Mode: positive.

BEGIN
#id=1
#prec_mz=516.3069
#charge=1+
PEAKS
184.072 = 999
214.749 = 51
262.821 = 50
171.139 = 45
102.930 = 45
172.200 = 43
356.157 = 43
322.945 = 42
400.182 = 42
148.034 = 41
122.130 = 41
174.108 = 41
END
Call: Tentatively the lipid LPC 18:4 (C26H46NO7P, [M+H]+). Eluted at 498 s.
Peaks:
- m/z 184.072 C5H15NO4P+

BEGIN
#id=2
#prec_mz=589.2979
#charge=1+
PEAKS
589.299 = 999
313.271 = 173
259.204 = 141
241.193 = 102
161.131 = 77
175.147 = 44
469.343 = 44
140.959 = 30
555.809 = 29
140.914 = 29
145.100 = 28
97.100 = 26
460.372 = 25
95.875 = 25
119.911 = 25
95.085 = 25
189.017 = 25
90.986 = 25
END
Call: Small ions: 161.131 C12H17+, 145.100 C11H13+, 97.100 C7H13+, 95.085 C7H11+. Ranked ion formulas (unconfirmed): C32H45O10+ (60% of fragment height). Eluted at 688 s.

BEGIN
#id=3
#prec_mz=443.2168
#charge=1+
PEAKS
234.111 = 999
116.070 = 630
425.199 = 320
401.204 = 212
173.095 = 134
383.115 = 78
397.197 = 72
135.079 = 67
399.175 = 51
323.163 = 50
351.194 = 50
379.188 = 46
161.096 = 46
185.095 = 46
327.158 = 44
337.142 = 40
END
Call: Precursor loses C2H2O to 401.204. Small ions: 135.079 C9H11O+, 116.070 C5H10NO2+. Eluted at 384 s.

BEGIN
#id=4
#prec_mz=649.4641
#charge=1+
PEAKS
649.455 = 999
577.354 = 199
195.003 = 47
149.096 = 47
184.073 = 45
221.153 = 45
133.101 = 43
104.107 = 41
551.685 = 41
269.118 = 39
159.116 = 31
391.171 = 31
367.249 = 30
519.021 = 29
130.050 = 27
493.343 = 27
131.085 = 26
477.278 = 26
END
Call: Small ions: 159.116 C12H15+, 133.101 C10H13+, 131.085 C10H11+, 104.107 C5H14NO+. Possible markers: 104.107 (choline). Eluted at 494 s.

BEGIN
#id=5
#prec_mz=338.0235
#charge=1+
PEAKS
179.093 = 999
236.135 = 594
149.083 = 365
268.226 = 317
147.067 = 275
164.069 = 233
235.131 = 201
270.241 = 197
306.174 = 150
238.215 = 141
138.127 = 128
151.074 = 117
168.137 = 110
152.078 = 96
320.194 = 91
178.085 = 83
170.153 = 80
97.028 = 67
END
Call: Small ions: 97.028 C5H5O2+. Eluted at 412 s.

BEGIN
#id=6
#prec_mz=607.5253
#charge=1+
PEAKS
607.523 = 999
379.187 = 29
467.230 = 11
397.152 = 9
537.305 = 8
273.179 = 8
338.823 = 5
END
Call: Best ion formula, uncertain: C36H72NaO5+. Another ion of the same compound would help confirm this. Eluted at 815 s.

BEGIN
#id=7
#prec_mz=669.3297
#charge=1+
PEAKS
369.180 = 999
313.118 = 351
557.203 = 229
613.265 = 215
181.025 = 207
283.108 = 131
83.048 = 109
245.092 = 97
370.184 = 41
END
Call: Best ion formula, uncertain: C34H55O9P2+. This spectrum alone may not be enough to confirm it. Eluted at 630 s.
Candidates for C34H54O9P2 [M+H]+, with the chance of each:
- COP(=O)(OCC1(CO)COP(=O)(Oc2ccc(C(C)(C)C)cc2C(C)(C)C)OC1)Oc1ccc(C(C)(C)C)cc1C(C)(C)C (in silico): 10%
- other: 90%
Peaks:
- m/z 613.265 C30H47O9P2+ loss of C4H8
- m/z 557.203 C26H39O9P2+
- m/z 369.180 C19H30O5P+
- m/z 313.118 C15H22O5P+
- m/z 283.108 C14H20O4P+
- m/z 245.092 C11H18O4P+
- m/z 181.025 C5H10O5P+
- m/z 83.048 C5H7O+

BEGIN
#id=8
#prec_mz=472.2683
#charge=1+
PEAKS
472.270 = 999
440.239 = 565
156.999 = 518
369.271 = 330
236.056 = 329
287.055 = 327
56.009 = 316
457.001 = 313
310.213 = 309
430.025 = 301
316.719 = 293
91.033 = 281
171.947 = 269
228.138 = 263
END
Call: The ion is C27H38NO6+. Another ion of the same compound would help confirm this. Eluted at 625 s.

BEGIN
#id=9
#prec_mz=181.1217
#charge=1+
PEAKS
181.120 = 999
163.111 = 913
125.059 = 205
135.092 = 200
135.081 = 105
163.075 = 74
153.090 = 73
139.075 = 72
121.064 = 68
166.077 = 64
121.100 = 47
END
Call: Best ion formula, uncertain: C11H17O2+. This spectrum alone may not be enough to confirm it. Eluted at 223 s.
Candidates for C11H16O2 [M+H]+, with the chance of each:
- Dihydroactinidiolide, CC1(C)CCCC2(C)OC(=O)C=C12: 15%
- other: 85%
Peaks:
- m/z 181.120 C11H17O2+ precursor
- m/z 163.111 C11H15O+ loss of H2O
- m/z 153.090 C9H13O2+ loss of C2H4
- m/z 139.075 C8H11O2+ loss of C3H6
- m/z 125.059 C7H9O2+ loss of C4H8
- m/z 121.100 C9H13+ loss of C2H4O2
- m/z 121.064 C8H9O+ loss of C3H8O

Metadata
Source given for the study: environmental samples
MS platform: LTQ Orbitrap Elite
Study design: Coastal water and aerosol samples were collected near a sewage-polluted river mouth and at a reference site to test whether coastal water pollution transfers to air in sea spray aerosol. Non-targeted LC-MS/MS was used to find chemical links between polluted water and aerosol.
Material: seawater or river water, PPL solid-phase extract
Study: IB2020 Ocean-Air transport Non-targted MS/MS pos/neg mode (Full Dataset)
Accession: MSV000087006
